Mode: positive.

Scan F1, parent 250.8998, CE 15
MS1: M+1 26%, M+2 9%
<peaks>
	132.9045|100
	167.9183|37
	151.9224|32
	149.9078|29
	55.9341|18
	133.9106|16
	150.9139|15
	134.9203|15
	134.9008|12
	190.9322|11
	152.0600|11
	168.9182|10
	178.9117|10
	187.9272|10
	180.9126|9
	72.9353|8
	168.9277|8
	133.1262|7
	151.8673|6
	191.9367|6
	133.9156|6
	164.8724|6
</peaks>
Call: Reads as inorganic or metal-containing ion. This scan alone may not settle the call. (p = 0.78). RT 0.4 min.

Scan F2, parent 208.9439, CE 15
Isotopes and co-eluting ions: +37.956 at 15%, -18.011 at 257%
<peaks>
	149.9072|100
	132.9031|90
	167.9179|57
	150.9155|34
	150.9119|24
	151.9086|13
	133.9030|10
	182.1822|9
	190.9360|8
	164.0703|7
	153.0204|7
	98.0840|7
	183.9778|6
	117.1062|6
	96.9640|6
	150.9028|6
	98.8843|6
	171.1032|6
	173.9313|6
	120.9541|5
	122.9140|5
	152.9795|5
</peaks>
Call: Reads as inorganic or metal-containing ion. (p = 0.80). RT 0.5 min.

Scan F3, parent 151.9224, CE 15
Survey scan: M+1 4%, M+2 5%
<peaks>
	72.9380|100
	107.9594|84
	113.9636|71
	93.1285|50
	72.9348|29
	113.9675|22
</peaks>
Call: Reads as inorganic or metal-containing ion. This scan alone may not settle the call. (p = 0.78). RT 0.5 min.

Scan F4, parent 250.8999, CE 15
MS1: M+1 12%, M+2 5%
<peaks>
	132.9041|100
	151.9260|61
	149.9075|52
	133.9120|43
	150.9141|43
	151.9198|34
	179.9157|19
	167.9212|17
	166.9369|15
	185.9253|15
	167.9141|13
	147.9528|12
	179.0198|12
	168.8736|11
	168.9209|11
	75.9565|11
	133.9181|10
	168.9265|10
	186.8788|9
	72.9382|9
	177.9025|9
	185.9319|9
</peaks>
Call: Reads as inorganic or metal-containing ion. This scan alone may not settle the call. (p = 0.78). RT 0.6 min.

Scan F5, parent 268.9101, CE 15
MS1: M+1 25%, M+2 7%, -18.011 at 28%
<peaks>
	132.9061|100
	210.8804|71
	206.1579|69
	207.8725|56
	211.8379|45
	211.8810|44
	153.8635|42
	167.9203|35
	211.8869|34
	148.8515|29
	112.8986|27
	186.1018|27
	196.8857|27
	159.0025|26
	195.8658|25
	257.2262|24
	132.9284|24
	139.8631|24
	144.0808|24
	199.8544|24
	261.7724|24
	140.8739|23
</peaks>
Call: Formula: undetermined. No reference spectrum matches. RT 0.6 min.

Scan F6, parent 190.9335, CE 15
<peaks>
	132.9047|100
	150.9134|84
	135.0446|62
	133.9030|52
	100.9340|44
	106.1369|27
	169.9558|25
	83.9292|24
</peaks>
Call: Reads as inorganic or metal-containing ion. (p = 0.80). RT 0.6 min.

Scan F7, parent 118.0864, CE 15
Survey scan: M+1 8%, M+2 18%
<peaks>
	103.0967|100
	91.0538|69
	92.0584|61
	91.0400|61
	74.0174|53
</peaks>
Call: Tentative composition C5H12NO2+. Some main peaks are unassigned, so the spectrum may be mixed. RT 1.0 min.

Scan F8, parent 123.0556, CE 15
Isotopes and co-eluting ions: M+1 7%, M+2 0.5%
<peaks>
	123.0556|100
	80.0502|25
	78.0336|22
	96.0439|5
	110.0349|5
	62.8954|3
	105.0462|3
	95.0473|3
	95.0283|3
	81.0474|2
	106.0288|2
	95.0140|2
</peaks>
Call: [M+H]+ of C6H6N2O, probably Nicotinamide, NC(=O)c1cccnc1. (p = 0.87). RT 1.1 min.
Peak assignments: 78.0336 = C5H4N+ (loss of CH3NO); 80.0502 = C5H6N+ (loss of HNCO); 96.0439 = C5H6NO+ (loss of HCN); 106.0288 = C6H4NO+ (loss of NH3); 123.0556 = C6H7N2O+ precursor
Possible structures for C6H6N2O [M+H]+ (probability): Nicotinamide, NC(=O)c1cccnc1 0.87; none of these 0.13

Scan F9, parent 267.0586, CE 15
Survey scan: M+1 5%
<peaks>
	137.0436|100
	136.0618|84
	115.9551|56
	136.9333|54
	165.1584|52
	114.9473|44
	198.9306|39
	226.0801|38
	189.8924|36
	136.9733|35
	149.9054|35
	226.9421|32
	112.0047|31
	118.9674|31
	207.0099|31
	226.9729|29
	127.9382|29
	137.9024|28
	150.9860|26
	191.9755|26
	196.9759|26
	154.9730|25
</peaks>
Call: Formula: undetermined. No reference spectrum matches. RT 1.1 min.

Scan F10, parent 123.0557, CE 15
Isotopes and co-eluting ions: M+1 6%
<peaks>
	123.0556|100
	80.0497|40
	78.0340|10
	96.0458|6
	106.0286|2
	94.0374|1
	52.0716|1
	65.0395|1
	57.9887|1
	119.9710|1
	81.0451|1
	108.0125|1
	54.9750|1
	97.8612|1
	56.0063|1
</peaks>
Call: [M+H]+ of C6H6N2O, probably Nicotinamide, NC(=O)c1cccnc1. This scan alone may not settle the call. (p = 0.81). RT 1.2 min.
Peak assignments: 78.0340 = C5H4N+ (loss of CH3NO); 80.0497 = C5H6N+ (loss of HNCO); 106.0286 = C6H4NO+ (loss of NH3); 123.0556 = C6H7N2O+ precursor
Possible structures for C6H6N2O [M+H]+ (probability): Nicotinamide, NC(=O)c1cccnc1 0.81; none of these 0.19

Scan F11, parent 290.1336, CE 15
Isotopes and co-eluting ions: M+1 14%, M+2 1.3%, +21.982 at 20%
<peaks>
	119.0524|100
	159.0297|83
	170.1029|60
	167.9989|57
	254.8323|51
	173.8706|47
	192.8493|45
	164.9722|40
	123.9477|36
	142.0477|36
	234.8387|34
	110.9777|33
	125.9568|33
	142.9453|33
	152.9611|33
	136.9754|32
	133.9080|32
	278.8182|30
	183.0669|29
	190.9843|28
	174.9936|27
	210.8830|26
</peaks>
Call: Formula: undetermined. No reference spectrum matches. RT 1.2 min.

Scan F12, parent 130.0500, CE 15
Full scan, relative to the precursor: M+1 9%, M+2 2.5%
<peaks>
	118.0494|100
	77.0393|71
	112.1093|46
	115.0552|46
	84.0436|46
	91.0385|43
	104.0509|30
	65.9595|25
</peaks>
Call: C5H8NO3+; most likely C5H7NO3 as [M+H]+. No structure assigned. Some main peaks are unassigned, so the spectrum may be mixed. RT 1.2 min.

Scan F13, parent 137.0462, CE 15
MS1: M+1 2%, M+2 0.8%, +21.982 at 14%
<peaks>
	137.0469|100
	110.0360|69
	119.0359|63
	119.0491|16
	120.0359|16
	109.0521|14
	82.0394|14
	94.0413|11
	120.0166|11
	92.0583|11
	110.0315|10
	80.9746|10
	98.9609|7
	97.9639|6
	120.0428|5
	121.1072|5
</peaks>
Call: C5H5N4O+; most likely C5H4N4O as [M+H]+. No structure assigned. (p = 0.83). RT 1.3 min.
Peak assignments: 82.0394 = C3H4N3+ (loss of C2HNO); 109.0521 = C4H5N4+ (loss of CO); 110.0360 = C4H4N3O+ (loss of HCN); 119.0359 = C5H3N4+ (loss of H2O); 137.0469 = C5H5N4O+ precursor
Possible structures for C5H4N4O [M+H]+ (probability): Hypoxanthine, Oc1ncnc2nc[nH]c12 0.34; 2-Hydroxypurine, O=c1ncc2[nH]cnc2[nH]1 0.03; none of these 0.63

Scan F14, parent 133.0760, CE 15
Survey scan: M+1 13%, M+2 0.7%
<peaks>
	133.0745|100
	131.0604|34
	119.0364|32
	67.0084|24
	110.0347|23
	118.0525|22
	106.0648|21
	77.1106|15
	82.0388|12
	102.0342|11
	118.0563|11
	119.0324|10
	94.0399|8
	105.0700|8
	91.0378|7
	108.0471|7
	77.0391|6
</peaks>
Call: Losses from the precursor: HCN to 106.0648, CH5N to 102.0342. Formula: undetermined. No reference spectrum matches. RT 1.3 min.

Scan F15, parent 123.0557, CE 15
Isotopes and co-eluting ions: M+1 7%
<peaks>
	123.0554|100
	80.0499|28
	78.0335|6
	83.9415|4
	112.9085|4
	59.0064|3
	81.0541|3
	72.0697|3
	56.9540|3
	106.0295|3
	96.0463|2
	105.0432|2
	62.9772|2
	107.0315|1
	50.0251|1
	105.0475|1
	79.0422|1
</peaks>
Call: Best structure, with high confidence: Nicotinamide, NC(=O)c1cccnc1 (C6H6N2O, [M+H]+). This scan alone may not settle the call. (p = 0.93). RT 1.3 min.
Peak assignments: 78.0335 = C5H4N+ (loss of CH3NO); 80.0499 = C5H6N+ (loss of HNCO); 106.0295 = C6H4NO+ (loss of NH3); 123.0554 = C6H7N2O+ precursor
Possible structures for C6H6N2O [M+H]+ (probability): Nicotinamide, NC(=O)c1cccnc1 0.93; none of these 0.07

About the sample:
Instrument: Waters SYNAPT G2-S
